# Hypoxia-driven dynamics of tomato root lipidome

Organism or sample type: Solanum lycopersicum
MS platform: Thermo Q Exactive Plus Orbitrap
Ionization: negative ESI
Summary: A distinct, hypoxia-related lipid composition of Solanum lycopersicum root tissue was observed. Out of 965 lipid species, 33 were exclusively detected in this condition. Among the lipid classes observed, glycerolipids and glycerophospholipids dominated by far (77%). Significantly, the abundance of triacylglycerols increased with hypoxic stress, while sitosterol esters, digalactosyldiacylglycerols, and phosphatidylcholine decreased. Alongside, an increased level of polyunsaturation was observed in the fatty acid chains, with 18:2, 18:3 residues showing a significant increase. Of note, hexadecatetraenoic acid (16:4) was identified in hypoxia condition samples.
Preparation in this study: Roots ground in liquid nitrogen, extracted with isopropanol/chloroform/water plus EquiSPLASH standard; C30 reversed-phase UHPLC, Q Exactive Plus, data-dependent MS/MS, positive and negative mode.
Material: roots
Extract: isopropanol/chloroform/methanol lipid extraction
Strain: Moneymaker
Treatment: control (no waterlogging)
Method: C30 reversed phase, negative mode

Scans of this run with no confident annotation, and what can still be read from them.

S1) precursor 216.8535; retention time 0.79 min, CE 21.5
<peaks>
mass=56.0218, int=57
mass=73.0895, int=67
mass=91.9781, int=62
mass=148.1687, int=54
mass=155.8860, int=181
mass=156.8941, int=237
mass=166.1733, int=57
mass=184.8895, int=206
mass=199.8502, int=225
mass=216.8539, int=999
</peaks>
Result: Likely inorganic or metal-containing ion.

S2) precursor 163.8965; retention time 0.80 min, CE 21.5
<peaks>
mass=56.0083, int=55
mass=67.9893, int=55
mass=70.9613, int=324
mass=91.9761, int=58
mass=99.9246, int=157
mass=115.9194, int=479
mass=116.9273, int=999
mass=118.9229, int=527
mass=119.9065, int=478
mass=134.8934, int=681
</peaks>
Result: Likely inorganic or metal-containing ion.

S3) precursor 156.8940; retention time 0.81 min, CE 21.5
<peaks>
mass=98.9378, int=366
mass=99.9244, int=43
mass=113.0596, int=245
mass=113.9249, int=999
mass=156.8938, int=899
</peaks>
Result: Likely inorganic or metal-containing ion. The spectrum may be mixed.

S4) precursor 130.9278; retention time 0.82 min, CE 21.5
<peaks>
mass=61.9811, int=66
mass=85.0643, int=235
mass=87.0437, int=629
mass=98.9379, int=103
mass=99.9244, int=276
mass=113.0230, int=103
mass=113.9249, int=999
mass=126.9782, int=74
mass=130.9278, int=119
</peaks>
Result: Likely inorganic or metal-containing ion.

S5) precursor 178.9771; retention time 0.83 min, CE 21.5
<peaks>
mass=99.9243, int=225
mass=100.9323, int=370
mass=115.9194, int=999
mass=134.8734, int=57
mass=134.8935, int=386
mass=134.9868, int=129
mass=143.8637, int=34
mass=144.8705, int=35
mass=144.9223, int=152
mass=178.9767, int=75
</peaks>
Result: Likely inorganic or metal-containing ion.

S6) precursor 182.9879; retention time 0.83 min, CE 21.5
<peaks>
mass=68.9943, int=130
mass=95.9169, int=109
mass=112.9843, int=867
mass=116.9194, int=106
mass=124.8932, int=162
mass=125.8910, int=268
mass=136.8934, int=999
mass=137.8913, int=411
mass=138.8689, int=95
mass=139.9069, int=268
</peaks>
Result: Likely inorganic or metal-containing ion.

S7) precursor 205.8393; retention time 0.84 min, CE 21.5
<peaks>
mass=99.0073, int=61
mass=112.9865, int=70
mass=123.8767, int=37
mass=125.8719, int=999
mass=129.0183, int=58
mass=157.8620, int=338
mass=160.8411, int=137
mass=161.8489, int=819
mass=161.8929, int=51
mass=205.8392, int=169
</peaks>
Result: Likely inorganic or metal-containing ion.

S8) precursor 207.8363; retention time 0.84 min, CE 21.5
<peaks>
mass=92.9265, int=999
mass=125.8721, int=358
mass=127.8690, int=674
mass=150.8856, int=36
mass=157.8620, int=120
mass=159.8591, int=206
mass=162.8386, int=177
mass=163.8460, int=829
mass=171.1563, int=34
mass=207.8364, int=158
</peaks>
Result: Likely inorganic or metal-containing ion.
